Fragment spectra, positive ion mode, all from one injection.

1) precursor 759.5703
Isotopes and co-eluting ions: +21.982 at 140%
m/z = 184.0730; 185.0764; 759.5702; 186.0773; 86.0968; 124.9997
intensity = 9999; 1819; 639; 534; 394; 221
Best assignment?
[M+H]+ of PC 34:2, C42H80NO8P. The selected precursor is its M+1 isotope peak. Elutes at 8.5 min. CE 25.

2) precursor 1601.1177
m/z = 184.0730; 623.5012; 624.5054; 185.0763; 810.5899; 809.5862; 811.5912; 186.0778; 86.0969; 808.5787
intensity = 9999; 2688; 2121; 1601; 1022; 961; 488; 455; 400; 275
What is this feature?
Tentative composition C90H160N3O16P2+. Elutes at 8.8 min. CE 25.
Peak formulas, by exact mass: 86.0969 = C5H12N+

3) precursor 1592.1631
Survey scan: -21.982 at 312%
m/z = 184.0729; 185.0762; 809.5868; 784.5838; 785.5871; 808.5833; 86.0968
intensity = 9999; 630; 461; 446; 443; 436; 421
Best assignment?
Tentative composition C90H165N2O16P2+. Elutes at 8.9 min. CE 25.
Peak formulas, by exact mass: 86.0968 = C5H12N+ | 184.0729 = C5H15NO4P+

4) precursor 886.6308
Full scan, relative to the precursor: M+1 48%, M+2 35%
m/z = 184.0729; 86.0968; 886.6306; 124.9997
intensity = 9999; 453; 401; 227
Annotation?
Ion C52H89NO8P+, likely [M+H]+ of C52H88NO8P; structure open. Class: Glycerophospholipids. Elutes at 9.3 min. CE 25.
Peak formulas, by exact mass: 86.0968 = C5H12N+ | 184.0729 = C5H15NO4P+ | 886.6306 = C52H89NO8P+ (precursor)

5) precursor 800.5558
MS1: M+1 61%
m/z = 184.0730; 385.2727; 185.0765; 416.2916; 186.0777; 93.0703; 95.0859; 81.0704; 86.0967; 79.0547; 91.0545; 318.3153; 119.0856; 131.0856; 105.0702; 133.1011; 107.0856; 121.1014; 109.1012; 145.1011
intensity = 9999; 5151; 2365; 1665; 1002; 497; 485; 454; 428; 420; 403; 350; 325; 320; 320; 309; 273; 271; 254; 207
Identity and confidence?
Tentative composition C47H79NO7P+. Elutes at 9.4 min. CE 25.
Peak formulas, by exact mass: 79.0547 = C6H7+ | 81.0704 = C6H9+ | 86.0967 = C5H12N+ | 91.0545 = C7H7+ | 93.0703 = C7H9+ | 95.0859 = C7H11+ | 184.0730 = C5H15NO4P+ | 416.2916 = C22H43NO4P+

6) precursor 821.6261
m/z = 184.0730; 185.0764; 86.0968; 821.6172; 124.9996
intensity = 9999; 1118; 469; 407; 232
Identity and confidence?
A weak lead: PC O-40:6, C48H86NO7P, [M+H]+. The selected precursor is its M+1 isotope peak. Elutes at 9.5 min. CE 25.

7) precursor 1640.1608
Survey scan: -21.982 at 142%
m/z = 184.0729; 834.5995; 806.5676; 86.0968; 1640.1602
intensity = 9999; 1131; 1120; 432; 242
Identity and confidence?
Tentative composition C94H165N2O16P2+. Elutes at 9.5 min. CE 25.
Peak formulas, by exact mass: 86.0968 = C5H12N+ | 184.0729 = C5H15NO4P+ | 1640.1602 = C94H165N2O16P2+ (precursor)

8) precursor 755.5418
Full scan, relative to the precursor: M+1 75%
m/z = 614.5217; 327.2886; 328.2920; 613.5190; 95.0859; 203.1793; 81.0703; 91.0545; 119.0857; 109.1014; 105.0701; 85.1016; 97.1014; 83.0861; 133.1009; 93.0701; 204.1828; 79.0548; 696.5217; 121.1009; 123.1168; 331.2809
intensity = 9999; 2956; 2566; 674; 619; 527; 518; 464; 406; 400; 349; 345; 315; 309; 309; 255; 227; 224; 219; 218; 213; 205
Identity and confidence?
Ion formula C42H77NO8P+; adduct and structure open. Class: Glycerophospholipids. The selected precursor is its M+1 isotope peak. Elutes at 9.7 min. CE 25.

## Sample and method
Sample origin: Mus musculus
MS platform: Thermo Q Exactive Plus Orbitrap
Treatment: 24 h fasting then N-acetylcysteine
Genotype: wild type
Material: liver
Time: 3 h NAC
Method: positive mode, reversed phase C18
This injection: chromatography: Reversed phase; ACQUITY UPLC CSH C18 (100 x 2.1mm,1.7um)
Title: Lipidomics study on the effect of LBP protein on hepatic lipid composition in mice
